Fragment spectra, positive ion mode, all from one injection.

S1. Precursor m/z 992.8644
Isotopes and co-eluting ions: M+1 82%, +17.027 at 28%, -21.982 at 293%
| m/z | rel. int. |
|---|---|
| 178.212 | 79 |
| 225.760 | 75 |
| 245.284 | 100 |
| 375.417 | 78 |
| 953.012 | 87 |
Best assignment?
Tentative composition C64H114NO6+. Some main peaks are unassigned, so the spectrum may be mixed. RT = 20.8 min CE 30.

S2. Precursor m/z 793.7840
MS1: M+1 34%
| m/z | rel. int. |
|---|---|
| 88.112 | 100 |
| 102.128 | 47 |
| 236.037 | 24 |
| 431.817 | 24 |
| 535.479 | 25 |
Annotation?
Tentative composition C51H102NO4+. What was isolated is the M+1 isotope of that ion. Confidence 0.80. RT = 20.8 min CE 30.

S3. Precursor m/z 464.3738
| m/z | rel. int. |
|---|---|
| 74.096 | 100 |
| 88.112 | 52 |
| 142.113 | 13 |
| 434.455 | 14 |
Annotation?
Tentative composition C28H50NO4+. Confidence 0.81. RT = 20.9 min CE 30.
Fragment ions: 88.112 = C5H14N+ | 74.096 = C4H12N+

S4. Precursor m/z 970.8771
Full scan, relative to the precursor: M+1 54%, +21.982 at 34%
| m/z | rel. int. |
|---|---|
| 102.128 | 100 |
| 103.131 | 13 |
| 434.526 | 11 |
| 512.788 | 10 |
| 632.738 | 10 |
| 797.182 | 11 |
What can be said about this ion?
Tentative composition C62H116NO6+. This scan alone may not settle the call. Confidence 0.87. RT = 20.9 min CE 30.

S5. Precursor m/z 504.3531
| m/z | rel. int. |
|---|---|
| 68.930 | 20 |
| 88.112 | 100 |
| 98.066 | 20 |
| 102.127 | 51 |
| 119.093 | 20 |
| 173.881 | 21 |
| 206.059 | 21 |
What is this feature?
By mass alone: 102.127 C6H16N+, 88.112 C5H14N+. Formula candidates: C26H50NO8+ 0.40. RT = 20.9 min CE 30.

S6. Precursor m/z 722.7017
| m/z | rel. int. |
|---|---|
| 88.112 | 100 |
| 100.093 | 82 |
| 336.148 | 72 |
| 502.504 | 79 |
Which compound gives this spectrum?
Tentative composition C46H92NO4+. This scan alone may not settle the call. RT = 20.9 min CE 30.

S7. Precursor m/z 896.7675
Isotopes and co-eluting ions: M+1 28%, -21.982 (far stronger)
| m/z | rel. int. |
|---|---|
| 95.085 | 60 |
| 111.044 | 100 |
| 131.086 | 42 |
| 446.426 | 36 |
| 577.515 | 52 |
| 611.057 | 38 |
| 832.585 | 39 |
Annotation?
Likely formula C57H98O6 ([M+NH4]+, ion C57H102NO6+). Likely class: Glycerolipids. This scan alone may not settle the call. Confidence 0.86. RT = 20.9 min CE 30.
Fragment ions: 131.086 = C10H11+ | 111.044 = C6H7O2+ | 95.085 = C7H11+

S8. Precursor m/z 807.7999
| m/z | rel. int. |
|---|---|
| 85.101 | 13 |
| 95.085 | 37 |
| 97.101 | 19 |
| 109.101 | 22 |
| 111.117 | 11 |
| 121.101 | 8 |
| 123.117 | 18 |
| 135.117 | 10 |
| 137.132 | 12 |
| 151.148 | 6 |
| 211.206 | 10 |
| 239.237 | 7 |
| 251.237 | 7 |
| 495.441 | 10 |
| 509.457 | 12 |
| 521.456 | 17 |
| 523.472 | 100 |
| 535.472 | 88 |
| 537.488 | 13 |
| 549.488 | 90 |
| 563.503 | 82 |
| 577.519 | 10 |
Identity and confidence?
By mass alone: 137.132 C10H17+, 123.117 C9H15+, 121.101 C9H13+, 111.117 C8H15+, 109.101 C8H13+, 97.101 C7H13+, 95.085 C7H11+, 85.101 C6H13+. RT = 20.9 min CE 30.

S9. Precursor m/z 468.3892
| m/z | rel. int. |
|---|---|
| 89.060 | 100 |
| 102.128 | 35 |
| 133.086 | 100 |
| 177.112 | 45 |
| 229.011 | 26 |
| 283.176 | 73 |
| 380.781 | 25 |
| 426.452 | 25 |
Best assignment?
Tentative composition C24H54NO7+. Likely class: Organooxygen compounds. Confidence 0.77. RT = 20.9 min CE 30.

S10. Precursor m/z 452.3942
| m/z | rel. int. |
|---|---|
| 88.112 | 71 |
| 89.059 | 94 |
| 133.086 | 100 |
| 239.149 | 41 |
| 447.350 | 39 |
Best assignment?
Tentative composition C24H54NO6+. Confidence 0.70. RT = 20.9 min CE 30.
Fragment ions: 239.149 = C10H23O6+

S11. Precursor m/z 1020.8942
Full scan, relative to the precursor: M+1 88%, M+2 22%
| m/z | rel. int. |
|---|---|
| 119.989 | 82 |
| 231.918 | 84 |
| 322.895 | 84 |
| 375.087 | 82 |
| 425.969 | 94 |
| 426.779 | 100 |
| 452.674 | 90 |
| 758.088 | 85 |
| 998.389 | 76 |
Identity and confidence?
Tentative composition C66H118NO6+. This scan alone may not settle the call. Some main peaks are unassigned, so the spectrum may be mixed. RT = 20.9 min CE 30.

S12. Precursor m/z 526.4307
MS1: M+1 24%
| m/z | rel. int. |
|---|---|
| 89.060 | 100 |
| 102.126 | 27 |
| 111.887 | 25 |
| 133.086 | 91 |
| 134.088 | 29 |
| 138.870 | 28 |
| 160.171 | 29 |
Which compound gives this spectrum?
Likely formula C27H56O8 ([M+NH4]+, ion C27H60NO8+). This scan alone may not settle the call. Confidence 0.83. RT = 20.9 min CE 30.
Structure candidates for C27H56O8 [M+NH4]+, most likely first: CCCCCCCCCCCCCOCCOCCOCCOCCOCCOCCOCCO (0.21) | CCCCCCCCCCCC(C)OCCOCCOCCOCCOCCOCCOCCO (in silico) (0.05) | something else (0.74)

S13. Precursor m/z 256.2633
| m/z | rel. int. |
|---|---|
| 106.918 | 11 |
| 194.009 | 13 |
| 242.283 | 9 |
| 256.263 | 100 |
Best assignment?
Tentative composition C16H34NO+. RT = 20.9 min CE 30.

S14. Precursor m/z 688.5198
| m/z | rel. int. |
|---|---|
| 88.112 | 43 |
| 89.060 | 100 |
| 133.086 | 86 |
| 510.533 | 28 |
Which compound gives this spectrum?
Tentative composition C34H74NO12+. Confidence 0.82. RT = 20.9 min CE 30.
Fragment ions: 133.086 = C6H13O3+ | 89.060 = C4H9O2+

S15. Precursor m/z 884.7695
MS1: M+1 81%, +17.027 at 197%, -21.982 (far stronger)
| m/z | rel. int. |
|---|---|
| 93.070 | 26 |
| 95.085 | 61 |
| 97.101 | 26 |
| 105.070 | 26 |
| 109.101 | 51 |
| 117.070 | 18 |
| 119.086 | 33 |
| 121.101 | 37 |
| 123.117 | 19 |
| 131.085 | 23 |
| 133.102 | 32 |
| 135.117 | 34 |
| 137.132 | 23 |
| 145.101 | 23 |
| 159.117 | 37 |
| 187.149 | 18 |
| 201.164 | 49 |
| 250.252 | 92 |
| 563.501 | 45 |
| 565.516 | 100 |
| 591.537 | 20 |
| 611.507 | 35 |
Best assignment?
Ion formula C56H102NO6+; adduct and structure open. Likely class: Glycerolipids. Confidence 0.99. RT = 20.9 min CE 30.
Fragment ions: 591.537 = C41H69NO+• | 250.252 = C17H32N+ | 201.164 = C15H21+ | 159.117 = C12H15+ | 145.101 = C11H13+ | 137.132 = C10H17+ | 135.117 = C10H15+ | 133.102 = C10H13+ | 131.085 = C10H11+ | 123.117 = C9H15+ | 121.101 = C9H13+ | 119.086 = C9H11+ | 117.070 = C9H9+ | 109.101 = C8H13+ | 105.070 = C8H9+ | 97.101 = C7H13+ | 95.085 = C7H11+ | 93.070 = C7H9+

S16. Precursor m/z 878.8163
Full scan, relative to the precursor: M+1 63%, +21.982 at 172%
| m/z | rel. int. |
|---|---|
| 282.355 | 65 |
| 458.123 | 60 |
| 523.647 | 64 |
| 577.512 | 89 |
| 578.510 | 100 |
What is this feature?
Tentative composition C55H108NO6+. RT = 20.9 min CE 30.

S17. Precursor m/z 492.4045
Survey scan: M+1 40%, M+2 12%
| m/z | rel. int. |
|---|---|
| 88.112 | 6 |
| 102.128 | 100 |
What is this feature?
Tentative composition C30H54NO4+. Confidence 0.73. RT = 20.9 min CE 30.
Fragment ions: 102.128 = C6H16N+ | 88.112 = C5H14N+

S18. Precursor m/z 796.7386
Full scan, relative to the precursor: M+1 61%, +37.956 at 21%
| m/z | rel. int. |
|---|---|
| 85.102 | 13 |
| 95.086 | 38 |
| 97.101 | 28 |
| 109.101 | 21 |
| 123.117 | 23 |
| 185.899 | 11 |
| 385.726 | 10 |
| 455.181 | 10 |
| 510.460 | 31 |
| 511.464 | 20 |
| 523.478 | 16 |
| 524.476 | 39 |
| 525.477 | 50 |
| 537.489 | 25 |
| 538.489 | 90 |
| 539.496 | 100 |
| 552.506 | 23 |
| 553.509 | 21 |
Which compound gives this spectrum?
Ion formula C49H98NO6+; adduct and structure open. RT = 20.9 min CE 30.

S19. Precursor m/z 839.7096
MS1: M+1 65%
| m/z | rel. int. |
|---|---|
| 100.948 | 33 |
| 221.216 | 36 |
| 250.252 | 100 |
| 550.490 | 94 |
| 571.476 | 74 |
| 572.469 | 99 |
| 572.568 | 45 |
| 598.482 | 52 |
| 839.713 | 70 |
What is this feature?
Ion formula C52H96NaO6+; adduct and structure open. This scan alone may not settle the call. Some main peaks are unassigned, so the spectrum may be mixed. RT = 20.9 min CE 30.

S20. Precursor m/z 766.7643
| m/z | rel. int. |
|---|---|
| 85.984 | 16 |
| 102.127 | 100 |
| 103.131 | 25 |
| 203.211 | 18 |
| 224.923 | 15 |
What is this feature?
Tentative composition C49H100NO4+. Confidence 0.82. RT = 20.9 min CE 30.

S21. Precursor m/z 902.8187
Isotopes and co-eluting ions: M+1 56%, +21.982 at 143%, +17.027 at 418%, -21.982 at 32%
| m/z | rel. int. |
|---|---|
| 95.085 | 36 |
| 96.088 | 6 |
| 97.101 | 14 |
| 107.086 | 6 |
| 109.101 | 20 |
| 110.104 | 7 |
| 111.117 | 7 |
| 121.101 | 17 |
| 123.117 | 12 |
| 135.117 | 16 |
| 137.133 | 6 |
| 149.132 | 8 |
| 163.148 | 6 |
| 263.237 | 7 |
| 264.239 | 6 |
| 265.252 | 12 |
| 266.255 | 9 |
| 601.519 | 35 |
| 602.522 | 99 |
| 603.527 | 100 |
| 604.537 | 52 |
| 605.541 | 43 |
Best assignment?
Ion formula C57H108NO6+; adduct and structure open. RT = 20.9 min CE 30.

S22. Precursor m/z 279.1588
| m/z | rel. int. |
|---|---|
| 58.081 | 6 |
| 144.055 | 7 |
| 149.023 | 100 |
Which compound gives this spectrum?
Likely formula C16H22O4 ([M+H]+, ion C16H23O4+). Likely class: Benzene and substituted derivatives. Confidence 0.83. RT = 20.9 min CE 30.
Structure candidates for C16H22O4 [M+H]+, most likely first: Diisobutyl phthalate, CC(C)COC(=O)c1ccccc1C(=O)OCC(C)C (0.30) | Dibutyl phthalate, CCCCOC(=O)c1ccccc1C(=O)OCCCC (0.05) | Octyl hydrogen phthalate, CCCCCCCCOC(=O)c1ccccc1C(=O)O (0.04) | something else (0.61)
Fragment ions: 149.023 = C8H5O3+

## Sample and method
Sample origin: Caenorhabditis elegans
Instrument: Thermo Orbitrap ID-X Tribrid
Medium: NGM plates with OP50, 51 mM NaCl
Time: day 1 adult
Material: whole worms (day 1 adults)
Method: positive mode lipidomics, C18
Genotype: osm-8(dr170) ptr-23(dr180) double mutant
Sample metadata: sample source: C.Elegans tissue
Dataset: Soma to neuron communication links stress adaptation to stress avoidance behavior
